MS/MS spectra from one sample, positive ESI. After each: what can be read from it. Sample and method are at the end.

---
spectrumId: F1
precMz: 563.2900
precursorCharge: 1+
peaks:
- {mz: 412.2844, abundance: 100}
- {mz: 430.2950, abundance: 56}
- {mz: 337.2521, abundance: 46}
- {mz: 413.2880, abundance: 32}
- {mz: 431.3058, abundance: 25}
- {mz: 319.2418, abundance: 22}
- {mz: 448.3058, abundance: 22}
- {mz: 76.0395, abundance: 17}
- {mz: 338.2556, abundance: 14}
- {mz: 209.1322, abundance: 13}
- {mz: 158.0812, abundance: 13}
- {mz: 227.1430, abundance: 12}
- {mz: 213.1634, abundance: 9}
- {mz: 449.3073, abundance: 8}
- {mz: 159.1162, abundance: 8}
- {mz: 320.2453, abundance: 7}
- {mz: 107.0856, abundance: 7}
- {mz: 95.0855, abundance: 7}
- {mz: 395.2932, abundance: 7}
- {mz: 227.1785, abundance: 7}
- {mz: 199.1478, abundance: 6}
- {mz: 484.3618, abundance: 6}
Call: Fragments with one fitting formula: 107.0856 C8H11+, 95.0855 C7H11+, 76.0395 C2H6NO2+. Formula: undetermined. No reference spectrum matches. Elutes at 207 s.

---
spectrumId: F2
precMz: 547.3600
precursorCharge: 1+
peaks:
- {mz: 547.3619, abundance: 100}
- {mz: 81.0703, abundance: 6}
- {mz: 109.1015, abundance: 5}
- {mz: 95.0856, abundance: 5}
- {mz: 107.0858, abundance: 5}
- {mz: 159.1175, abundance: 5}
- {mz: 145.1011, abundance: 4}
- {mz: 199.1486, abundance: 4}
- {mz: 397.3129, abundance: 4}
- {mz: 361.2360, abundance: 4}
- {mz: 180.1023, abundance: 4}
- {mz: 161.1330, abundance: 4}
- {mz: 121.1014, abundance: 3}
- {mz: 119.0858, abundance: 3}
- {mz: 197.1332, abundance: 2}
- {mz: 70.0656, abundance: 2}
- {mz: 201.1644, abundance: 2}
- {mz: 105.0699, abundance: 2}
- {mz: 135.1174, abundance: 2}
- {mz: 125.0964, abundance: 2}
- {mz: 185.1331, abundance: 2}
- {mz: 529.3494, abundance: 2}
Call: Losses from the precursor: H2O to 529.3494. Fragments with one fitting formula: 159.1175 C12H15+, 109.1015 C8H13+, 107.0858 C8H11+, 95.0856 C7H11+, 81.0703 C6H9+. Formula candidates: C27H51N2O9+, score 0.35. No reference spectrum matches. Elutes at 213 s.

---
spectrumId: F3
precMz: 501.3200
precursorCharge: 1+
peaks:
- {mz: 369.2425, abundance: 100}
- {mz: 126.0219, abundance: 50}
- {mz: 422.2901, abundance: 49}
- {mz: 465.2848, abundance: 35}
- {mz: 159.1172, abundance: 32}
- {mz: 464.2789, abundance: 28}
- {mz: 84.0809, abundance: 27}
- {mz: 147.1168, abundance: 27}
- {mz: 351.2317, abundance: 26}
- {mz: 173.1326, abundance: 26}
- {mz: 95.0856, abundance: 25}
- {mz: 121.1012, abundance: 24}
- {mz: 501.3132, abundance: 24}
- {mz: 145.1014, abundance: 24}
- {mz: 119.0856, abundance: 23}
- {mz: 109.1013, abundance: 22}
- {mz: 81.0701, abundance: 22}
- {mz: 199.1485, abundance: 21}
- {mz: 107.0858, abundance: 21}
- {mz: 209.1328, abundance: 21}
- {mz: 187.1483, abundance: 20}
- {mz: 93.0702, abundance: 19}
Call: Fragments with one fitting formula: 173.1326 C13H17+, 159.1172 C12H15+, 147.1168 C11H15+, 95.0856 C7H11+, 84.0809 C5H10N+. Formula: undetermined. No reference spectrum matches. Elutes at 214 s.

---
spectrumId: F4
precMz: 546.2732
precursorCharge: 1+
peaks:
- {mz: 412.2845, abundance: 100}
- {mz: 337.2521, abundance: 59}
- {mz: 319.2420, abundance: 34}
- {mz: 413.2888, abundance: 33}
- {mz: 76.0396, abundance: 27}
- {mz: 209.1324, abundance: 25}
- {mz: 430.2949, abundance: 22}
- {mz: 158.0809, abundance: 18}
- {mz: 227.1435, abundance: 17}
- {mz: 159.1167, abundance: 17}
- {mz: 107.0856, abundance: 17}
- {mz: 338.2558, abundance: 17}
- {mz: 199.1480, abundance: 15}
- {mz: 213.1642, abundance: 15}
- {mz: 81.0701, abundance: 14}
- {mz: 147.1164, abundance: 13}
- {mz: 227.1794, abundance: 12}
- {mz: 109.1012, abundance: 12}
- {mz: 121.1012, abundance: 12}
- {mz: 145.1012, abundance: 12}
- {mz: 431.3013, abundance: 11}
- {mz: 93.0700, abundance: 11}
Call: [M+H]+ of C26H43NO9S; a weak lead is CC(CCC(=O)NCC(=O)O)C1CCC2C3C(O)CC4CC(OS(=O)(=O)O)CCC4(C)C3CC(O)C12C or something close to it. Elutes at 208 s.
Possible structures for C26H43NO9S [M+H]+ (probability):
CC(CCC(=O)NCC(=O)O)C1CCC2C3C(O)CC4CC(OS(=O)(=O)O)CCC4(C)C3CC(O)C12C 0.20
CC(CCC(=O)NCC(=O)O)C1CCC2C3C(OS(=O)(=O)O)CC4CC(O)CCC4(C)C3CC(O)C12C 0.06
something else 0.74

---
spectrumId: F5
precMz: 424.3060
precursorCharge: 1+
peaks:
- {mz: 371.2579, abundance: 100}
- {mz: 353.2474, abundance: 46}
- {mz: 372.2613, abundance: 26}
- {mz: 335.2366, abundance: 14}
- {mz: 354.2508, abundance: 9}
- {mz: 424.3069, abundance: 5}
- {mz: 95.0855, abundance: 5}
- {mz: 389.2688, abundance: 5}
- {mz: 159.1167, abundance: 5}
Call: Likely 3-Dehydrocholic acid, CC(CCC(=O)O)C1CCC2C3C(O)CC4CC(=O)CCC4(C)C3CC(O)C12C or a close isomer (C24H38O5, [M+NH4]+). Elutes at 219 s.
Possible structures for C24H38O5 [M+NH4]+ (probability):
3-Dehydrocholic acid, CC(CCC(=O)O)C1CCC2C3C(O)CC4CC(=O)CCC4(C)C3CC(O)C12C 0.39
something else 0.61

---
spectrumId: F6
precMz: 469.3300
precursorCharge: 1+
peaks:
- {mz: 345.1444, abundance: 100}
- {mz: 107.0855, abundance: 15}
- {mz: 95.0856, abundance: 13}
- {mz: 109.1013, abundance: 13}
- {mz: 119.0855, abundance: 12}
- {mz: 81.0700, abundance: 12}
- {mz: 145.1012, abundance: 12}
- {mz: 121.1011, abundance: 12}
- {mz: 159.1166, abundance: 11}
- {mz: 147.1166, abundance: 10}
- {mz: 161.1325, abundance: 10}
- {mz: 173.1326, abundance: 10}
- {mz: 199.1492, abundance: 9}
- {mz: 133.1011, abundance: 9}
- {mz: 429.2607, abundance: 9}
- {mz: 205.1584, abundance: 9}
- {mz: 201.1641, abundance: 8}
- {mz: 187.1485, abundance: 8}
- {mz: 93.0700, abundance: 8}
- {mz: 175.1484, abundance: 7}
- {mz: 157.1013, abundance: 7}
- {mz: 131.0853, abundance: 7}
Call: Ion formula C30H45O4+; adduct and structure open. Elutes at 209 s.

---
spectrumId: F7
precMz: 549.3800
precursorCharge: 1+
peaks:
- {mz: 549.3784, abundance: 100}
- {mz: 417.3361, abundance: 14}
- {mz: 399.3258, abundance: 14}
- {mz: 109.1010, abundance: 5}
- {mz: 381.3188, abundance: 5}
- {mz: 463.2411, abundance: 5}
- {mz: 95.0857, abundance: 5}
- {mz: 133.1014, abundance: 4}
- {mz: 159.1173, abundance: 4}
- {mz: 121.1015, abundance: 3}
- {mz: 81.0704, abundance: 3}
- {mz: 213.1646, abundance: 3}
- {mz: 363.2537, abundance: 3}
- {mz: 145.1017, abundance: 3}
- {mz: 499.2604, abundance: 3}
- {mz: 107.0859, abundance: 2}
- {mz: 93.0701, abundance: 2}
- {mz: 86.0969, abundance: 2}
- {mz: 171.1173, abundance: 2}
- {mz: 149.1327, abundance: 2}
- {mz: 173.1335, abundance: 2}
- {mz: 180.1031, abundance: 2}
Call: Losses from the precursor: C5H8O4 to 417.3361. Fragments with one fitting formula: 159.1173 C12H15+, 133.1014 C10H13+, 121.1015 C9H13+, 109.1010 C8H13+, 95.0857 C7H11+. Formula: undetermined. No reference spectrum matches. Elutes at 212 s.

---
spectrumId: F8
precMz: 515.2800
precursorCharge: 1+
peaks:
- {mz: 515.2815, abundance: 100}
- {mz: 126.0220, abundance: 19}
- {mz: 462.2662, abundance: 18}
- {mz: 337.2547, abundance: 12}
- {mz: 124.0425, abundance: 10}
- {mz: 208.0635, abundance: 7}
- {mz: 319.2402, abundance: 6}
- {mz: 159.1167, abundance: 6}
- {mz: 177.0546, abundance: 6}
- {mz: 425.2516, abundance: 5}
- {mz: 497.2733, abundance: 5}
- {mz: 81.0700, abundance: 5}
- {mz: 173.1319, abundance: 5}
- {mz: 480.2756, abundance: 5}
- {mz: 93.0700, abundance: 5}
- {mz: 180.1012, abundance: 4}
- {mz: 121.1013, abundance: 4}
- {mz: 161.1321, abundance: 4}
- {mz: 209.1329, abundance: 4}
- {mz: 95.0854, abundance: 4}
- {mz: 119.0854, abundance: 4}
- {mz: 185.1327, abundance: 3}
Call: Tentative composition C24H44NaO10+. Another ion of the same compound would help confirm this. Elutes at 211 s.

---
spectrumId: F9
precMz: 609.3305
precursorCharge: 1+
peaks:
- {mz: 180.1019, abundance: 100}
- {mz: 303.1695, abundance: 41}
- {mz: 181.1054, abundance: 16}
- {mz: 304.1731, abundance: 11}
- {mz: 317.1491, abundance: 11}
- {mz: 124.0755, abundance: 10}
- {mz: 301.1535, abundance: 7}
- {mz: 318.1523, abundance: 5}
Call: Ion C33H45N4O7+, likely [M+H]+ of C33H44N4O7; structure open. Elutes at 208 s.
Possible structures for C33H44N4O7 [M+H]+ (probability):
CCC1=C(C)C(Cc2[nH]c(Cc3[nH]c(CC4NC(=O)C(C)=C4CCO)c(C)c3CCC(=O)O)c(CCC(=O)O)c2C)NC1=O 0.30
CC=C1C(=O)NC(Cc2[nH]c(Cc3[nH]c(=CC4NC(=O)C(C)C4CC)c(=CO)c3CCC(=O)O)c(CCC(=O)O)c2C)C1C 0.04
CCC1C(=O)NC(Cc2[nH]c(Cc3[nH]c(C=C4NC(=O)C(C)C4CC)c(C)c3CCC(=O)O)c(CCC(=O)O)c2C)C1=CO 0.04
something else 0.62

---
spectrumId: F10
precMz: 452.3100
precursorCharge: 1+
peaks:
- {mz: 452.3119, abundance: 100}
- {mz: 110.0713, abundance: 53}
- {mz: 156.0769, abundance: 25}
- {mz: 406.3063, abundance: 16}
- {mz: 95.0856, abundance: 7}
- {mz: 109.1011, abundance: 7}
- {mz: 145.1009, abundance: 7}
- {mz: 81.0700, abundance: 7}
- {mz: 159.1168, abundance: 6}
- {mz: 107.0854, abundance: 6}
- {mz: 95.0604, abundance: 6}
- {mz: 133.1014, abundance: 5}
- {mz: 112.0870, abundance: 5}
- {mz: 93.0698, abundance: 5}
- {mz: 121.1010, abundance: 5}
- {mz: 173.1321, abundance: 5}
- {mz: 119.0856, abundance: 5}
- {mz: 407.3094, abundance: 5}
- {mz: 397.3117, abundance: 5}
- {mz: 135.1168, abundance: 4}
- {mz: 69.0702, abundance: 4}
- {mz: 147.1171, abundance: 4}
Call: Losses from the precursor: CH2O2 to 406.3063. Tentative composition C24H42N3O5+. A better scan would help confirm this. Elutes at 208 s.

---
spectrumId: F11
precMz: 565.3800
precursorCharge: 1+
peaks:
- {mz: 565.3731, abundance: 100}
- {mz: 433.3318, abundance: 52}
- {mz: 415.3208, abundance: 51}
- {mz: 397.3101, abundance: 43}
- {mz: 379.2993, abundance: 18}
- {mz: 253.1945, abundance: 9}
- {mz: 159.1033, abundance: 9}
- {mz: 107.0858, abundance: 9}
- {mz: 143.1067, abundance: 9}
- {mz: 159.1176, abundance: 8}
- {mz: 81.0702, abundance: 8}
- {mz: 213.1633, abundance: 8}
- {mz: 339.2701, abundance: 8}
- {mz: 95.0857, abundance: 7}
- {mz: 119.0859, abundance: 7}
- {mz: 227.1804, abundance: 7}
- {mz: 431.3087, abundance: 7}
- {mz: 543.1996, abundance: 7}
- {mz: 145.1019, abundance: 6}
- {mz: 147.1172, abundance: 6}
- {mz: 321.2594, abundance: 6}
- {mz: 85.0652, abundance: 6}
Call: Fragments with one fitting formula: 159.1176 C12H15+, 119.0859 C9H11+, 107.0858 C8H11+, 95.0857 C7H11+, 81.0702 C6H9+. Formula: undetermined. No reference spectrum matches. Elutes at 210 s.

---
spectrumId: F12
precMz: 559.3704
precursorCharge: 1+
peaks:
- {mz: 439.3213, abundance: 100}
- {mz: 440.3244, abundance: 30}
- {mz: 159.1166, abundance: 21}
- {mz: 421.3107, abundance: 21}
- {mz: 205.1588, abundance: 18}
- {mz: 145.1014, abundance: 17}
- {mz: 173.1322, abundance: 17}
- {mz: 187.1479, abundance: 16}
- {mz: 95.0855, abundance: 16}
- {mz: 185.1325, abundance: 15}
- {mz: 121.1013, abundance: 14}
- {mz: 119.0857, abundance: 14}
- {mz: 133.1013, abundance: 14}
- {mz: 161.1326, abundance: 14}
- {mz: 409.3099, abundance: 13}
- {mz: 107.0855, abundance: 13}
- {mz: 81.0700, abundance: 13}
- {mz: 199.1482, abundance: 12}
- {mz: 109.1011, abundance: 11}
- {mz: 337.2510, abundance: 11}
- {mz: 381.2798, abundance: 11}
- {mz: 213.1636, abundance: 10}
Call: Fragments with one fitting formula: 173.1322 C13H17+, 159.1166 C12H15+, 145.1014 C11H13+, 121.1013 C9H13+, 95.0855 C7H11+. Formula: undetermined. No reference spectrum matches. Elutes at 213 s.

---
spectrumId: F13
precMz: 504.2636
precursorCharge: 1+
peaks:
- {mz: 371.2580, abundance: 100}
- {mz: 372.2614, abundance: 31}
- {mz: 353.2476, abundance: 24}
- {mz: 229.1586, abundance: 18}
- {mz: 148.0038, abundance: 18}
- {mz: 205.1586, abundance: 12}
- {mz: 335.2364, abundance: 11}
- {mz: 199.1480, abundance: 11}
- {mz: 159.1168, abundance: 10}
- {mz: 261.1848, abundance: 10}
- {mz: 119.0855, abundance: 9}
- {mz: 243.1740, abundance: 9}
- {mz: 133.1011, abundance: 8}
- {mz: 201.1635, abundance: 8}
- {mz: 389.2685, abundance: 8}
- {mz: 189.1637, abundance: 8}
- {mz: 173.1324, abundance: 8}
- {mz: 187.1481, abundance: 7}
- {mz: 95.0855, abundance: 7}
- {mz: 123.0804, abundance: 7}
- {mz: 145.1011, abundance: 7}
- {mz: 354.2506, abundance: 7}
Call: Ion formula C24H42NO8S+; adduct and structure open. Elutes at 212 s.

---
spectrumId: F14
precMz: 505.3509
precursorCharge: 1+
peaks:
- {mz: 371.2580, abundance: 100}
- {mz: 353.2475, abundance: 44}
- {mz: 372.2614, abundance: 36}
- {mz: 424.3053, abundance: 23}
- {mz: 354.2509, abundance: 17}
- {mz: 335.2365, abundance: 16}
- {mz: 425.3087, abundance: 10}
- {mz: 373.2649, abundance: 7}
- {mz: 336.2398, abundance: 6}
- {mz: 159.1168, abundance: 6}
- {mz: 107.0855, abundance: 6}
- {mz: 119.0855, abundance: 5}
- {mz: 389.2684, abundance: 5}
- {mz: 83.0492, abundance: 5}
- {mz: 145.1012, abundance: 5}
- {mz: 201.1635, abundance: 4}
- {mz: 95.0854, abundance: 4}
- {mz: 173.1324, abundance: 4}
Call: Ion formula C30H49O6+; adduct and structure open. A better scan would help confirm this. Much of the strong signal is not assigned to this ion. Elutes at 219 s.

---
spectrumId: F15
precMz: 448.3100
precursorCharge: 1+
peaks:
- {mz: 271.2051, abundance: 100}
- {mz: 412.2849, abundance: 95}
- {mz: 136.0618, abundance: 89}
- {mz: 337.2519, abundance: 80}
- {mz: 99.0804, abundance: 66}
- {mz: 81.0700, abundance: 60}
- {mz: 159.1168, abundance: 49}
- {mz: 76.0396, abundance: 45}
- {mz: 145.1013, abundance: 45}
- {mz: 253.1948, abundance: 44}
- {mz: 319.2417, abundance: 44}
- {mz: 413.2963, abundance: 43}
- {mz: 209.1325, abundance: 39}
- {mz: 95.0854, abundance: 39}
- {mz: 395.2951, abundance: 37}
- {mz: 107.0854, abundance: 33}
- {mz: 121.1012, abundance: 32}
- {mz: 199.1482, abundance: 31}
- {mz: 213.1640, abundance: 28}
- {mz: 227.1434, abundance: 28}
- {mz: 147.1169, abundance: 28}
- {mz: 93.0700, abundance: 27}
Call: Fragments with one fitting formula: 159.1168 C12H15+, 145.1013 C11H13+, 95.0854 C7H11+, 81.0700 C6H9+, 76.0396 C2H6NO2+. Formula: undetermined. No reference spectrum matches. Elutes at 208 s.

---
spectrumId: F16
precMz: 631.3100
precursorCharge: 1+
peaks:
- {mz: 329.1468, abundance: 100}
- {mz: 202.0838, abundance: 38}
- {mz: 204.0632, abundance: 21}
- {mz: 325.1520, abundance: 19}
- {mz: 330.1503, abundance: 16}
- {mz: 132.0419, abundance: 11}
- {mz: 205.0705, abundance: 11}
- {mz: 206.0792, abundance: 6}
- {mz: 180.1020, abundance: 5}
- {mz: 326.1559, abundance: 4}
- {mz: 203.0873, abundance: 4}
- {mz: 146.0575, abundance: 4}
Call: Tentative composition C33H44N4NaO7+. Elutes at 213 s.
Possible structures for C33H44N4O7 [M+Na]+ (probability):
CCC1=C(C)C(Cc2[nH]c(Cc3[nH]c(CC4NC(=O)C(C)=C4CCO)c(C)c3CCC(=O)O)c(CCC(=O)O)c2C)NC1=O 0.25
something else 0.75

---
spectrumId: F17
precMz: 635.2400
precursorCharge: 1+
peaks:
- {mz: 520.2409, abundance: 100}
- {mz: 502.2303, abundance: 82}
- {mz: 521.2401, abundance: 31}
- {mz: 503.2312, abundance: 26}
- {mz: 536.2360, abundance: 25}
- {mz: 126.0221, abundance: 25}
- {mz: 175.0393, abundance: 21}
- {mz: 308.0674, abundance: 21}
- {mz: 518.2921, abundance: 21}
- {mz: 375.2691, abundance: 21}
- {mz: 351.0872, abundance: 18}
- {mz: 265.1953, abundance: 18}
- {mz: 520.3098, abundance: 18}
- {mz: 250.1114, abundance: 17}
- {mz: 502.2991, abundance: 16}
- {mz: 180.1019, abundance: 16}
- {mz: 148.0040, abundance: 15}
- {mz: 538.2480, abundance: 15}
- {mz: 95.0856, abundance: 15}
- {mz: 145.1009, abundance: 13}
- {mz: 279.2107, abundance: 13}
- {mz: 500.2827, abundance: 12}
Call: Fragments with one fitting formula: 145.1009 C11H13+, 95.0856 C7H11+. Formula: undetermined. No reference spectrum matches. Elutes at 211 s.

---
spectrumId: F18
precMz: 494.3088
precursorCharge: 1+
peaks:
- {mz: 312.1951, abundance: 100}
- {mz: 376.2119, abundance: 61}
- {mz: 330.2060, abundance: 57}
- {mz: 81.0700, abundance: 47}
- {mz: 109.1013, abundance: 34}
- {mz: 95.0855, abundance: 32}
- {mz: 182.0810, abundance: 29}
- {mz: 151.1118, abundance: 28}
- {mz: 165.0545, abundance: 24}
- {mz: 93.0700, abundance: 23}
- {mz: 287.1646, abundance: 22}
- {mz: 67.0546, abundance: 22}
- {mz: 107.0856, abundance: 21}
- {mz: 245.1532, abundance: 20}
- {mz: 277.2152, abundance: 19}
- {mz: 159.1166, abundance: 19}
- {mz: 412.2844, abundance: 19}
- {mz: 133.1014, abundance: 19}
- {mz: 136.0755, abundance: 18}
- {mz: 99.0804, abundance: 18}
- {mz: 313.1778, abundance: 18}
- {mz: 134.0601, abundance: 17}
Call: Ion C27H44NO7+, likely [M+H]+ of C27H43NO7; structure open. Elutes at 218 s.

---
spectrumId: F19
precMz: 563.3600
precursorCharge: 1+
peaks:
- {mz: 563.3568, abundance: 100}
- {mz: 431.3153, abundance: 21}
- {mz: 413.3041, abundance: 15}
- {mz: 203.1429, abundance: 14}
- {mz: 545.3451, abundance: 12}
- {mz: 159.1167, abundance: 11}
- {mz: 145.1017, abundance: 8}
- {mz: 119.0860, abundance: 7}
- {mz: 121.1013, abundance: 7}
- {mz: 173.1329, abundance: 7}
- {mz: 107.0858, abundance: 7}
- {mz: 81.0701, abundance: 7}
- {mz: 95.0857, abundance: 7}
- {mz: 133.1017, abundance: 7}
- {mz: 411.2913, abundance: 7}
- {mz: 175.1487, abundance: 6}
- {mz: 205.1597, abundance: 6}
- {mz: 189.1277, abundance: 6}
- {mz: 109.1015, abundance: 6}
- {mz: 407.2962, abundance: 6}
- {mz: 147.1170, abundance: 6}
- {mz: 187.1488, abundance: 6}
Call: Losses from the precursor: C5H8O4 to 431.3153. Fragments with one fitting formula: 173.1329 C13H17+, 159.1167 C12H15+, 145.1017 C11H13+, 121.1013 C9H13+, 119.0860 C9H11+. Formula candidates: C32H51O8+, score 0.22. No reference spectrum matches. Elutes at 212 s.

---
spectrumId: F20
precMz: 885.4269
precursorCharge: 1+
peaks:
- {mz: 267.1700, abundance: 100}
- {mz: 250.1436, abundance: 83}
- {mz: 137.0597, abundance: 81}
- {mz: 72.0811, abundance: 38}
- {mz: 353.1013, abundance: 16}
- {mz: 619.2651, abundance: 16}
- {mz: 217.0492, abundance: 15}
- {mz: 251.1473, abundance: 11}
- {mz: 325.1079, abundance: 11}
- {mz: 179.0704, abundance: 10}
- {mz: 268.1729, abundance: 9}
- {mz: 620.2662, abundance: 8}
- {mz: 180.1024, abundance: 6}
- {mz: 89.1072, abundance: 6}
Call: Fragments with one fitting formula: 89.1072 C4H13N2+, 72.0811 C4H10N+. Formula: undetermined. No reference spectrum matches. Elutes at 218 s.

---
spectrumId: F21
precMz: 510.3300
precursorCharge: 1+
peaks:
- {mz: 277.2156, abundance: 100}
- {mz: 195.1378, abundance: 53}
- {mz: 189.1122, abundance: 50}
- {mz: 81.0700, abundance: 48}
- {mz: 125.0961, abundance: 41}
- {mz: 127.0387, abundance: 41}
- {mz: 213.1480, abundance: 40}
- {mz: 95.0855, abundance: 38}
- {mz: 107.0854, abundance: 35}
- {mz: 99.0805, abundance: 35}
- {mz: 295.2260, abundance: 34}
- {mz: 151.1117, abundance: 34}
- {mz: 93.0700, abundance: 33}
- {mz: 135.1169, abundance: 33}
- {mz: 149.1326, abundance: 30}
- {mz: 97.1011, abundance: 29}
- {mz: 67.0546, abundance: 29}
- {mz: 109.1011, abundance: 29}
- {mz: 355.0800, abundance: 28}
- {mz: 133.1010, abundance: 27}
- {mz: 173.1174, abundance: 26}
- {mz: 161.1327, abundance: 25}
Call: Ion C24H48NO10+, likely [M+NH4]+ of C24H44O10; structure open. Elutes at 208 s.

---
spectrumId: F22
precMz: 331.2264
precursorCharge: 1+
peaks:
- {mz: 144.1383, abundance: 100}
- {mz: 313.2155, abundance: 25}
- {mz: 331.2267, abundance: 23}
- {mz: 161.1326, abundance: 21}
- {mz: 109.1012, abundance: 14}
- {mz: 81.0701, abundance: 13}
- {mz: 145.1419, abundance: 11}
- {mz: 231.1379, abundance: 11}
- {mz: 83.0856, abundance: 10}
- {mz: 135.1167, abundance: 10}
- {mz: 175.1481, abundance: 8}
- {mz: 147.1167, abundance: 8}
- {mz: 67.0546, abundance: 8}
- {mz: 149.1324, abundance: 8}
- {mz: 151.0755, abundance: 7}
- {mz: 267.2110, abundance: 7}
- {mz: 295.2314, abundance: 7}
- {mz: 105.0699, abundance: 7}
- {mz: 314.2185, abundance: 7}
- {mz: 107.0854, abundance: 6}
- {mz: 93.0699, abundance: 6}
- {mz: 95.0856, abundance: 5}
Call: Losses from the precursor: H2O to 313.2155. Ion C21H31O3+, likely [M+H]+ of C21H30O3; structure open. Elutes at 215 s.

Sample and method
Species: Mus musculus
Acquired on: Q Exactive
Preparation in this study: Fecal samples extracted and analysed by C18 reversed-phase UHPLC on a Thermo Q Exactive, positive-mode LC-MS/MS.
Material: feces
Strain: C57BL/6N
Latitude and longitude as deposited: 42.06 N, 87.67 W
Medium: high-fat diet
Time: day 4 of sleep disruption
Method: C18 RP UHPLC, Q Exactive, positive mode
Treatment: control (no sleep disruption)
Dataset: ONR MouseStudy
Tags: Sleep Disruption
Repository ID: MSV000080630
